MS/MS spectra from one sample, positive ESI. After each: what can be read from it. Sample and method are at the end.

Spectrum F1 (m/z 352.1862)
55.0569 5%
60.0469 8%
72.0820 25% [C4H10N+]
86.0962 4%
87.0565 5% [C3H7N2O+]
103.0550 3%
114.0903 7%
120.0821 17% [C8H10N+]
159.1125 100% [C7H15N2O2+]
166.0868 11% [C9H12NO2+]
169.0010 2%
187.1079 15% [C8H15N2O3+]
195.0202 5%
263.0505 5%
267.0795 11%
311.0655 7%
Result: Likely Ser-Val-Phe, CC(C)C(NC(=O)C(N)CO)C(=O)NC(Cc1ccccc1)C(=O)O or a close isomer (C17H25N3O5, [M+H]+). Class: Polypeptides. (p = 0.70). Eluted at 8.8 min.
Chance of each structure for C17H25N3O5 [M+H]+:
- Ser-Val-Phe, CC(C)C(NC(=O)C(N)CO)C(=O)NC(Cc1ccccc1)C(=O)O: 0.70
- not listed: 0.30

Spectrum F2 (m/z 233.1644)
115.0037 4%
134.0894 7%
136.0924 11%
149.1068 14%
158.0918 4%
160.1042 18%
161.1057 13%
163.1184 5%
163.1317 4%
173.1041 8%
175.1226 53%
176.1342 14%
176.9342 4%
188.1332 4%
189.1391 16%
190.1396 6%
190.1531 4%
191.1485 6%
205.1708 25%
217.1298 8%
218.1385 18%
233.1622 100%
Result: Neutral losses: CO to 205.1708. No confident formula. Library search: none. Eluted at 8.9 min.

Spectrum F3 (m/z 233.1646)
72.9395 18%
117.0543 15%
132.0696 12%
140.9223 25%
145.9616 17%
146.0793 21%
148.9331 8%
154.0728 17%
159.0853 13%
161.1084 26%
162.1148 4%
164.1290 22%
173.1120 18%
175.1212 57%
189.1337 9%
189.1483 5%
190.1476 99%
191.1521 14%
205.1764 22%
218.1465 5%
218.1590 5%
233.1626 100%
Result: By mass alone: 164.1290 C7H18NO3+. No confident formula. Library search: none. Eluted at 8.9 min.

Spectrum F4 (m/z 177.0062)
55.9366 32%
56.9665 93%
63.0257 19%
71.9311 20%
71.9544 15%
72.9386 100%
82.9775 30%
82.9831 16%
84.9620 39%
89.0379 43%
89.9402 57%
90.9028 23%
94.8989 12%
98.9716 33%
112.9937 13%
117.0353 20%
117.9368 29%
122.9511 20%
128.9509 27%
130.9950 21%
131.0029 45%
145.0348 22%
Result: Reads as inorganic or metal-containing ion. (p = 0.80). Eluted at 8.8 min.

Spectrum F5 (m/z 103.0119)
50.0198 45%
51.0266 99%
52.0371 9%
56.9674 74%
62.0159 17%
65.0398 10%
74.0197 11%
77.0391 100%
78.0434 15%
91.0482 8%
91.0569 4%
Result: No confident formula. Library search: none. Eluted at 9.0 min.

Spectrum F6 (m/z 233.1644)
117.0560 11%
131.0725 10% [C9H9N+•]
132.0796 17%
133.0766 10% [C8H9N2+]
149.1071 8% [C9H13N2+ (C5H8O lost)]
157.0763 14%
158.0914 9%
159.0906 9%
160.0960 18%
161.1086 10% [C10H13N2+ (C4H8O lost)]
162.1202 20%
163.1241 15% [C10H15N2+ (C4H6O lost)]
164.1313 19% [C10H16N2+•]
173.1028 15%
175.0818 8%
175.1238 92% [C11H15N2+ (C3H6O lost)]
189.1366 8%
190.1470 41% [C12H18N2+•]
205.1700 49% [C13H21N2+ (CO lost)]
217.1358 20%
218.1431 36% [C13H18N2O+•]
233.1661 100% [C14H21N2O+ (precursor)]
Result: Best ion formula, uncertain: C14H21N2O+. (p = 0.60). Eluted at 8.8 min.

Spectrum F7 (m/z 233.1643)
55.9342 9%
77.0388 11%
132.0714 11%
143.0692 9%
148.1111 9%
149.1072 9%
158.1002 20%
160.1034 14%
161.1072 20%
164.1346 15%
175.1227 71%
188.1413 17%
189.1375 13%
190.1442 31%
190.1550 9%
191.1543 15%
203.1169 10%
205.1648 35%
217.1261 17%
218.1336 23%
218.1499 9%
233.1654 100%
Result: C14H21N2O+; most likely C14H20N2O as [M+H]+. No structure assigned. Eluted at 8.8 min.

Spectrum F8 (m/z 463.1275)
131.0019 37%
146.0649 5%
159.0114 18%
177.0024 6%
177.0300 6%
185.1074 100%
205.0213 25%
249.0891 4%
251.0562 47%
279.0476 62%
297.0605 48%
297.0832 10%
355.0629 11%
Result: Tentative formulas, best first: C20H23N4O7S+ 0.26. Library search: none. Eluted at 9.0 min.

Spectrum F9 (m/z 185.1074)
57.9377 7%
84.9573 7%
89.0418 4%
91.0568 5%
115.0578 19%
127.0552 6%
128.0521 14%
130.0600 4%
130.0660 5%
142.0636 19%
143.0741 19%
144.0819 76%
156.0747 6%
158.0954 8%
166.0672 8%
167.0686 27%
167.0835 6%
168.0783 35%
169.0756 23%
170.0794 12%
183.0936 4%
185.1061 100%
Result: By mass alone: 144.0819 C10H10N+, 130.0660 C9H8N+, 127.0552 C10H7+. No confident formula. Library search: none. Eluted at 8.8 min.

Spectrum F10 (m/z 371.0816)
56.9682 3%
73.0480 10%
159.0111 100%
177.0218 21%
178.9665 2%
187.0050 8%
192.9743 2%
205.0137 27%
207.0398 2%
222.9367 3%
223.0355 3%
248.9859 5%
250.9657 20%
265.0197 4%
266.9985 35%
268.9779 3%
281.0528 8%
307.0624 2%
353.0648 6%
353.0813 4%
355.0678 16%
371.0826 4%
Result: Likely iron adduct ion: FeC18H21NO4+. (p = 0.54). Eluted at 8.9 min.

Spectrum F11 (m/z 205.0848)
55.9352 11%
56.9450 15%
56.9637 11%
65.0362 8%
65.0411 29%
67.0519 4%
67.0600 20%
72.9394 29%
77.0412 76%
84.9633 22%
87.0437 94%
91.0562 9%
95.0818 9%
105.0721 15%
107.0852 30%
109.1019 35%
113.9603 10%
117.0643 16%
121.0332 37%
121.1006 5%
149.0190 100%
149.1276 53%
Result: The ion is C12H13O3+. This scan alone may not settle the call. Much of the strong signal is not assigned to this ion. Eluted at 8.8 min.

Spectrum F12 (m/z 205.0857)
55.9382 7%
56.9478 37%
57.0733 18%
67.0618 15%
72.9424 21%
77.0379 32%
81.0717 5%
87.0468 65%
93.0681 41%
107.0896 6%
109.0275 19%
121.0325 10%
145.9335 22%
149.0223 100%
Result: The ion is C12H13O3+. Much of the strong signal is not assigned to this ion. Eluted at 8.9 min.

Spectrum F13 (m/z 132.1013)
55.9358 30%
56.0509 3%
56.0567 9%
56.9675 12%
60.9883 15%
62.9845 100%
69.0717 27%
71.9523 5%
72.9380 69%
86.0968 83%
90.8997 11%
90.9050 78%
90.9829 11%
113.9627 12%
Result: C6H14NO2+; most likely C6H13NO2 as [M+H]+. No structure assigned. Much of the strong signal is not assigned to this ion. Eluted at 8.8 min.

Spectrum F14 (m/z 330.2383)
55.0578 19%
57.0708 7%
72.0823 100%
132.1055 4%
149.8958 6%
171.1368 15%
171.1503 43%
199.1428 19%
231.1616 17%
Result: By mass alone: 171.1503 C9H19N2O+, 57.0708 C4H9+. No confident formula. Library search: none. Eluted at 8.8 min.

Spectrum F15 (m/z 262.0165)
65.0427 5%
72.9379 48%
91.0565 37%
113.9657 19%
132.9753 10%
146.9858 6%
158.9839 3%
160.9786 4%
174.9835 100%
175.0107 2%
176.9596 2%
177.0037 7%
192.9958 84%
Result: Reads as metal adduct ion. (p = 0.57). Eluted at 8.9 min.

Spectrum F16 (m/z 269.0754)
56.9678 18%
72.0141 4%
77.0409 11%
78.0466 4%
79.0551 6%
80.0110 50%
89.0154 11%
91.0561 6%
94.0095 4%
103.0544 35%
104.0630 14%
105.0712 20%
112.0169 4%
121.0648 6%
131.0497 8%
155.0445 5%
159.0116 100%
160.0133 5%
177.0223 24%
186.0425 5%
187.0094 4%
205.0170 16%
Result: By mass alone: 105.0712 C8H9+, 103.0544 C8H7+, 79.0551 C6H7+. No confident formula. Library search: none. Eluted at 9.0 min.

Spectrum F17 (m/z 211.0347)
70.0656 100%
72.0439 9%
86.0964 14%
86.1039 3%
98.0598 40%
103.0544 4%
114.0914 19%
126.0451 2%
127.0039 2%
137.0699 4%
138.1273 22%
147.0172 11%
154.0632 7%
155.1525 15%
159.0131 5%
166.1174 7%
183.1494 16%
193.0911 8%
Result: No confident formula. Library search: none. Eluted at 9.0 min.

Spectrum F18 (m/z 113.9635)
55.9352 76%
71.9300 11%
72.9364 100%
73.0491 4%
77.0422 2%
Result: Reads as inorganic or metal-containing ion. (p = 0.80). Eluted at 8.8 min.

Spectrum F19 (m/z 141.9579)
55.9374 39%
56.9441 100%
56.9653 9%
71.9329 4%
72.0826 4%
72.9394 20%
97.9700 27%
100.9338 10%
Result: Reads as inorganic or metal-containing ion. (p = 0.80). Eluted at 8.8 min.

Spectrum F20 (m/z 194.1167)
51.0258 4%
58.0652 13% [C3H8N+]
77.0356 6%
77.0409 28%
79.0547 23% [C6H7+]
84.9579 9%
103.0548 33% [C8H7+ (C3H9NO2 lost)]
106.9291 7%
107.0482 83% [C7H7O+ (C4H9NO lost)]
120.0820 55% [C8H10N+ (C3H6O2 lost)]
130.9959 6%
135.0416 100%
194.1161 42% [C11H16NO2+ (precursor)]
Result: The ion is C11H16NO2+. (p = 1.00). Eluted at 8.8 min.

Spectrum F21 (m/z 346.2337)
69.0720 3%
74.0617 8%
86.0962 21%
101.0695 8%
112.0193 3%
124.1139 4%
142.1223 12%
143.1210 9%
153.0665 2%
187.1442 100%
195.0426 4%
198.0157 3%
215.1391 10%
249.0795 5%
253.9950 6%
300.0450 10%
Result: By mass alone: 86.0962 C5H12N+. Tentative formulas, best first: C16H32N3O5+ 0.18. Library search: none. Eluted at 8.9 min.

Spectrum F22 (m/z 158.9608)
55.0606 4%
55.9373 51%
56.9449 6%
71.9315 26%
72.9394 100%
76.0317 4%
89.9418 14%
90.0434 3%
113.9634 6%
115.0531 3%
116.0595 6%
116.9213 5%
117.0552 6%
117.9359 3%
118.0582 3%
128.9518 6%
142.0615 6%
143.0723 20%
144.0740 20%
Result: Reads as inorganic or metal-containing ion. (p = 0.80). Eluted at 8.8 min.

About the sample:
Source given for the study: vinegar
Mass spectrometer: Agilent 5977B,  TripleTOF5600
Material: commercial vinegar
Project: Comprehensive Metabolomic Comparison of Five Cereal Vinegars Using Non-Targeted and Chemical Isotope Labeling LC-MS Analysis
